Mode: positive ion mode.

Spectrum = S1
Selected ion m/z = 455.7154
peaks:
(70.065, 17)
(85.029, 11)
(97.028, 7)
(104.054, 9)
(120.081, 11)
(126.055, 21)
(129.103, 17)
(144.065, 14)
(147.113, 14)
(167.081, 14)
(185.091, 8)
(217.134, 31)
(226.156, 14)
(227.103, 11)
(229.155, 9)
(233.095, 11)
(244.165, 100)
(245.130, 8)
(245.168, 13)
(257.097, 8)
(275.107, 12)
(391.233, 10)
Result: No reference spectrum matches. No confident formula. Small ions: 147.113 C6H15N2O2+, 144.065 C6H10NO3+, 129.103 C6H13N2O+, 126.055 C6H8NO2+, 120.081 C8H10N+, 85.029 C4H5O2+, 70.065 C4H8N+. Retention 184 s.

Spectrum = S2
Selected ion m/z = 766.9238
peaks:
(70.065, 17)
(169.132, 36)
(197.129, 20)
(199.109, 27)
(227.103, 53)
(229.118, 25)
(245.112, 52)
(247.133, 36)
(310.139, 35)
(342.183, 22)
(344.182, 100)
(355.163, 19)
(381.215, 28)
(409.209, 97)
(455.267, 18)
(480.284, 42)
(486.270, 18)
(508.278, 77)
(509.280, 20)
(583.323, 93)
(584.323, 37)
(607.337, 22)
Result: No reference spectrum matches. No confident formula. Small ions: 70.065 C4H8N+. Retention 267 s.

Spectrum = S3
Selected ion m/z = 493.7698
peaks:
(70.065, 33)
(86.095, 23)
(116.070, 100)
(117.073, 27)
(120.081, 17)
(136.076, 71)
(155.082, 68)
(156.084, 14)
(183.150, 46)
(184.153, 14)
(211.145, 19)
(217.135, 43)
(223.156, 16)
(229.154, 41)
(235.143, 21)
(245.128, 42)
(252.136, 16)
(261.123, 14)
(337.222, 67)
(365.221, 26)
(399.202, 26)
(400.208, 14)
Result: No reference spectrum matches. No confident formula. Small ions: 136.076 C8H10NO+, 120.081 C8H10N+, 116.070 C5H10NO2+, 70.065 C4H8N+. Retention 232 s.

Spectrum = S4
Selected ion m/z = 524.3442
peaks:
(70.065, 11) C4H8N+
(86.096, 6) C5H12N+
(116.071, 20) C5H10NO2+
(169.133, 100) C9H17N2O+
(170.137, 12)
(185.165, 26) C10H21N2O+
(197.128, 80) C10H17N2O2+
(198.132, 9)
(211.144, 6) C11H19N2O2+
(213.160, 25) C11H21N2O2+
(214.164, 5)
(215.139, 13) C10H19N2O3+
(229.155, 4) C11H21N2O3+
(310.213, 20) C16H28N3O3+
(311.217, 4)
(312.192, 27) C15H26N3O4+
(409.281, 5) C21H37N4O4+
Result: [M+H]+ of C26H45N5O6; a weak lead is CC(C)CC(NC(=O)C(N)C(C)C)C(=O)N1CCCC1C(=O)NC(C(=O)N1CCCC1C(=O)O)C(C)C or something close to it. Likely class: Polypeptides. (p = 0.60). Retention 181 s.
Ranked candidates for C26H45N5O6 [M+H]+: CC(C)CC(NC(=O)C(N)C(C)C)C(=O)N1CCCC1C(=O)NC(C(=O)N1CCCC1C(=O)O)C(C)C (0.60); CCC(C)C(NC(=O)C(N)C(C)C)C(=O)N1CCCC1C(=O)NC(C(=O)N1CCCC1C(=O)O)C(C)C (in silico) (0.03); none of these (0.37)

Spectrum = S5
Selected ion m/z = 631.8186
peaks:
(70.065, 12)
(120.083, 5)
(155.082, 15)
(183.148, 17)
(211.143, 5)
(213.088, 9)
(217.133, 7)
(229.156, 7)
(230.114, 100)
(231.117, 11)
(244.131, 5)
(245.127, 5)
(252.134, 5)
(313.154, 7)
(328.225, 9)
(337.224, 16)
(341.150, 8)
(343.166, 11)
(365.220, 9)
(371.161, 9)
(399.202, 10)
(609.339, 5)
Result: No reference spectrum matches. No confident formula. Small ions: 155.082 C7H11N2O2+, 70.065 C4H8N+. Retention 211 s.

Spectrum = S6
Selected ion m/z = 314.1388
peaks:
(99.046, 5)
(116.971, 4)
(154.142, 4)
(164.997, 5)
(184.112, 9) C13H14N+
(190.997, 5)
(197.091, 5)
(197.918, 5)
(198.007, 5)
(203.036, 4)
(203.874, 5)
(212.107, 29) C14H14NO+
(213.113, 7)
(215.072, 5)
(216.107, 4)
(241.113, 4)
(268.097, 100) C16H14NO3+ (C2H6O lost)
(269.101, 17)
(273.107, 5)
Result: [M+H]+ of C18H19NO4; best candidate, uncertain: Coumarin 314, CCOC(=O)c1cc2cc3c4c(c2oc1=O)CCCN4CCC3. A better scan would help confirm this. (p = 0.54). Retention 361 s.
Ranked candidates for C18H19NO4 [M+H]+: Coumarin 314, CCOC(=O)c1cc2cc3c4c(c2oc1=O)CCCN4CCC3 (0.54); none of these (0.46)

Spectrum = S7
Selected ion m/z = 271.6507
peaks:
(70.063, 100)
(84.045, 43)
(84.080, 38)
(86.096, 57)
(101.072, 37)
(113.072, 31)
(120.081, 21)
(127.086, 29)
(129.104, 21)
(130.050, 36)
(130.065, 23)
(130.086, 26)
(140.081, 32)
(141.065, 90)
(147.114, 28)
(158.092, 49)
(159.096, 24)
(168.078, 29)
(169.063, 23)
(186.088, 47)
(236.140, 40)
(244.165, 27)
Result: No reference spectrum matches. No confident formula. Retention 134 s.

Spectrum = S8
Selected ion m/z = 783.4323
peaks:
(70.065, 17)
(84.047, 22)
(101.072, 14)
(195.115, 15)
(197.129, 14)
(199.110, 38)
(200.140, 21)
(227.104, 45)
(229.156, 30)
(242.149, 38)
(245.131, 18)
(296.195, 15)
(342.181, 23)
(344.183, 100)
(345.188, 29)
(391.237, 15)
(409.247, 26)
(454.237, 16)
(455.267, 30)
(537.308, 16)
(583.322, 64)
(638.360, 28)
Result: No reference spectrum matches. No confident formula. Small ions: 101.072 C4H9N2O+, 70.065 C4H8N+. Retention 271 s.

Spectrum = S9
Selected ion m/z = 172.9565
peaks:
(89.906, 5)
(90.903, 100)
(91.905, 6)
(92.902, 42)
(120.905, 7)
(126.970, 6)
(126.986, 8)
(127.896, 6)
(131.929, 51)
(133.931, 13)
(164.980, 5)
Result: Reads as inorganic or metal-containing ion. (p = 0.80). Retention 787 s.

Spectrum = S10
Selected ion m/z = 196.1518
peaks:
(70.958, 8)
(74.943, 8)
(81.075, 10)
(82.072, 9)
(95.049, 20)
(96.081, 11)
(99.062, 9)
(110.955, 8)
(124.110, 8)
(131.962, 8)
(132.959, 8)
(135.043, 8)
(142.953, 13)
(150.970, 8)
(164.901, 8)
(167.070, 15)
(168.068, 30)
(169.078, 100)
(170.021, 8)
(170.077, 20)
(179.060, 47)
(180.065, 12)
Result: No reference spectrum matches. No confident formula. Retention 374 s.

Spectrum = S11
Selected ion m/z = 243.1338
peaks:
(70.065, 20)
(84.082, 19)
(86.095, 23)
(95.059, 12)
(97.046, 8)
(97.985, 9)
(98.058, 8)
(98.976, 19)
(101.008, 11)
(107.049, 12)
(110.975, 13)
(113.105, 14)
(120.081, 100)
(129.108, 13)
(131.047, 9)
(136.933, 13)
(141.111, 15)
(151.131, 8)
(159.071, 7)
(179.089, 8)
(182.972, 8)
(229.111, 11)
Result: Best ion formula, uncertain: C11H19N2O4+. Retention 49 s.

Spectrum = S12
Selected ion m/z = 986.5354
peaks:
(211.148, 5) C16H19+
(217.133, 5) C13H17N2O+
(229.154, 6) C11H21N2O3+
(235.144, 5) C13H19N2O2+
(245.129, 9) C14H17N2O2+
(326.211, 6) C21H28NO2+
(337.223, 24)
(360.196, 6)
(365.218, 33)
(366.221, 7)
(383.231, 4)
(399.203, 7)
(480.283, 100)
(481.284, 26)
(482.292, 7)
(609.340, 6)
(627.355, 8)
(724.405, 24)
(725.410, 14)
(726.415, 7)
(871.482, 7)
(986.535, 57) C51H72N9O11+ (precursor)
Result: [M+H]+ of C51H71N9O11; a weak lead is CCC(C)C(NC(=O)C1CCCN1C(=O)CNC(=O)C1CCCN1C(=O)C(Cc1ccccc1)NC(=O)C1CCCN1C(=O)C(Cc1ccc(O)cc1)NC(=O)C(N)C(C)C)C(=O)N1CCCC1C(=O)O or something close to it. Likely class: Carboxylic acids and derivatives. (p = 0.52). Retention 231 s.
Ranked candidates for C51H71N9O11 [M+H]+: CCC(C)C(NC(=O)C1CCCN1C(=O)CNC(=O)C1CCCN1C(=O)C(Cc1ccccc1)NC(=O)C1CCCN1C(=O)C(Cc1ccc(O)cc1)NC(=O)C(N)C(C)C)C(=O)N1CCCC1C(=O)O (0.52); CC(C)CC(NC(=O)C1CCCN1C(=O)CNC(=O)C1CCCN1C(=O)C(Cc1ccccc1)NC(=O)C1CCCN1C(=O)C(Cc1ccc(O)cc1)NC(=O)C(N)C(C)C)C(=O)N1CCCC1C(=O)O (in silico) (0.03); none of these (0.45)

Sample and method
MS platform: impact
Preparation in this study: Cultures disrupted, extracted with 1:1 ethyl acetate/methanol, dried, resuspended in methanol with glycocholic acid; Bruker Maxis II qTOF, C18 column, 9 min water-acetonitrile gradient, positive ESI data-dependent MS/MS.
Medium: LB
Run type: medium control
Time: 72 h
Setting: static 24-well plate, 37 C
Study: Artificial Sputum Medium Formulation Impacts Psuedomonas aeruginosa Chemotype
Keywords: artificial sputum medium, ASM, Biofilm
